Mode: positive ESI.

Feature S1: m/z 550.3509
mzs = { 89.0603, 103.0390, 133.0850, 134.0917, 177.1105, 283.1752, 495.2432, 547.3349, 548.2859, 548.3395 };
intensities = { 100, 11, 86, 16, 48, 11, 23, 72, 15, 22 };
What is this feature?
Small ions: 103.0390 C4H7O3+, 89.0603 C4H9O2+. RT = 2.9 min

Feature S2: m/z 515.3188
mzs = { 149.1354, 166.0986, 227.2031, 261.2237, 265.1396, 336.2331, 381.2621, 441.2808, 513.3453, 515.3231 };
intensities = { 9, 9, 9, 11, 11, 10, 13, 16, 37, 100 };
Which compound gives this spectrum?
Unassigned. RT = 6.0 min

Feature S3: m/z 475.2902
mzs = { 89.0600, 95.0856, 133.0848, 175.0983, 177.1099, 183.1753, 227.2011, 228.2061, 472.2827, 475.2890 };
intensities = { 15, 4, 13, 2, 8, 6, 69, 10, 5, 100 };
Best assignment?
Small ions: 95.0856 C7H11+, 89.0600 C4H9O2+. RT = 6.2 min

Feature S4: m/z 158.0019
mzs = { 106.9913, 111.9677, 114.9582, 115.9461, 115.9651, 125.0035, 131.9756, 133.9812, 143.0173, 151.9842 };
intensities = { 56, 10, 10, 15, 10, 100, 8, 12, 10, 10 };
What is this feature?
Likely inorganic or metal-containing ion. This scan alone may not settle the call. RT = 1.2 min

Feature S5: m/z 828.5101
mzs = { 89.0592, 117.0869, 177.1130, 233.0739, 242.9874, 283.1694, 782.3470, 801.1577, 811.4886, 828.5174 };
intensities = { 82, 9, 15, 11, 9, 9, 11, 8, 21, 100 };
ion = ["C4H9O2+", "", "", "", "", "C19H23O2+", "", "", "C36H75O19+ loss of NH3", "C36H78NO19+ (precursor)"]
What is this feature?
[M+NH4]+ of C36H74O19; best candidate, uncertain: OCCOCCOCCOCCOCCOCCOCCOCCOCCOCCOCCOCCOCCOCCOCCOCCOCCOCCO. This scan alone may not settle the call. RT = 3.3 min.
Structure candidates for C36H74O19 [M+NH4]+, most likely first: OCCOCCOCCOCCOCCOCCOCCOCCOCCOCCOCCOCCOCCOCCOCCOCCOCCOCCO: 0.65; other: 0.35

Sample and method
Source: Homo sapiens
Instrument: maXis
Study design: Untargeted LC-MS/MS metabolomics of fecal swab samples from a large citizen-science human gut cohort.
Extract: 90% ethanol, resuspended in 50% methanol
Material: feces
Clinical group: unhealthy (not otherwise specified)
Dataset: AmericanGut3K dataset
Repository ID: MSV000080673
